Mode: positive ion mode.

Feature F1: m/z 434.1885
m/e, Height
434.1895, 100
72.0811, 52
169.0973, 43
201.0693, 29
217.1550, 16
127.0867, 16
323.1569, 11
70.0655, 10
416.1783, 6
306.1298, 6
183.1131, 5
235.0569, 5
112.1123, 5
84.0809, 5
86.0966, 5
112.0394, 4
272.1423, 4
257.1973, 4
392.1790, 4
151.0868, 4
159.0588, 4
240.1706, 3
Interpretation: Likely formula C17H31N5O4S2 ([M+H]+, ion C17H32N5O4S2+). Confidence 0.86. Retention time: 0.5 min.
Peak assignments: 434.1895 precursor; 416.1783 C17H30N5O3S2+; 392.1790 C15H30N5O3S2+; 323.1569 C12H27N4O2S2+; 306.1298 C12H24N3O2S2+; 272.1423 C12H22N3O2S+; 257.1973 C12H25N4O2+; 240.1706 C12H22N3O2+; 217.1550 C10H21N2O3+; 183.1131 C9H15N2O2+; 169.0973 C8H13N2O2+; 159.0588 C6H11N2OS+; 151.0868 C8H11N2O+; 127.0867 C6H11N2O+; 112.1123 C7H14N+; 112.0394 C5H6NO2+; 86.0966 C5H12N+; 84.0809 C5H10N+; 72.0811 C4H10N+; 70.0655 C4H8N+

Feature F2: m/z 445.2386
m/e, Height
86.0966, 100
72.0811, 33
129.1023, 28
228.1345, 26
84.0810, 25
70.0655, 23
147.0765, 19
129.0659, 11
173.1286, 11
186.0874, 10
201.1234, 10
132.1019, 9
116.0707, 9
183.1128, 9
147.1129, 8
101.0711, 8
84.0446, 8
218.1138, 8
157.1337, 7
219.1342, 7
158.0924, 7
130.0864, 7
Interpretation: Likely formula C18H32N6O7 ([M+H]+, ion C18H33N6O7+). A better scan would help confirm this. Confidence 0.73. Retention time: 0.6 min.
Peak assignments: 228.1345 C10H18N3O3+; 218.1138 C8H16N3O4+; 201.1234 C9H17N2O3+; 186.0874 C7H12N3O3+; 183.1128 C9H15N2O2+; 173.1286 C8H17N2O2+; 158.0924 C6H12N3O2+; 157.1337 C8H17N2O+; 147.1129 C6H15N2O2+; 147.0765 C5H11N2O3+; 132.1019 C6H14NO2+; 130.0864 C6H12NO2+; 129.0659 C5H9N2O2+; 116.0707 C5H10NO2+; 101.0711 C4H9N2O+; 86.0966 C5H12N+; 84.0810 C5H10N+; 84.0446 C4H6NO+; 72.0811 C4H10N+; 70.0655 C4H8N+

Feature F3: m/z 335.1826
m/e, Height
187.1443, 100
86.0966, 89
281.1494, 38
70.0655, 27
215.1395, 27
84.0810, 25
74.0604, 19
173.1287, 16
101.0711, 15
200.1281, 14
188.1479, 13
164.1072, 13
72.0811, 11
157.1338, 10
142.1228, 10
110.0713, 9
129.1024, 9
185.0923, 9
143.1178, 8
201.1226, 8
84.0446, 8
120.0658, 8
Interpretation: Formula candidates: C15H23N6O3+ 0.70; C14H27N2O7+ 0.10. If right, neutral C15H22N6O3, [M+H]+. If C15H23N6O3+: assigned ions: 215.1395 C10H19N2O3+, 200.1281 C10H18NO3+, 187.1443 C9H19N2O2+, 185.0923 C8H13N2O3+, 173.1287 C8H17N2O2+, 164.1072 C10H14NO+, 157.1338 C8H17N2O+, 143.1178 C7H15N2O+, 142.1228 C8H16NO+, 110.0713 C5H8N3+, 101.0711 C4H9N2O+, 86.0966 C5H12N+, 84.0810 C5H10N+, 84.0446 C4H6NO+, 74.0604 C3H8NO+, 72.0811 C4H10N+, 70.0655 C4H8N+. Retention time: 0.6 min.

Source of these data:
Organism or sample type: Mus musculus
Acquired on: Q Exactive
Preparation in this study: Fecal extracts; Kinetex C18 UHPLC, 9 min gradient water/acetonitrile with 0.1% formic acid; Q Exactive positive mode data-dependent MS/MS, MS1 150-1500 m/z.
This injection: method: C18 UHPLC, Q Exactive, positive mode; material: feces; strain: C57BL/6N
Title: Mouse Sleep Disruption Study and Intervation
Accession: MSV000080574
